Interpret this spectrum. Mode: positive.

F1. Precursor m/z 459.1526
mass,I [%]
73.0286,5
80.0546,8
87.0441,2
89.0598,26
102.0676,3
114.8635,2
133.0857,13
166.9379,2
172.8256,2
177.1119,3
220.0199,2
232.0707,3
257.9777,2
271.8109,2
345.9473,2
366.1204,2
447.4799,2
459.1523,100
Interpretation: Ion C24H24N2NaO6+, likely [M+Na]+ of C24H24N2O6; structure open. This ion alone may not settle the call. (p = 0.82). tR 207 s.
Peak assignments: 73.0286 C3H5O2+; 87.0441 C4H7O2+; 459.1523 C24H24N2NaO6+ (precursor)

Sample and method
Source given for the study: environmental samples
Mass spectrometer: Q Exactive
Method: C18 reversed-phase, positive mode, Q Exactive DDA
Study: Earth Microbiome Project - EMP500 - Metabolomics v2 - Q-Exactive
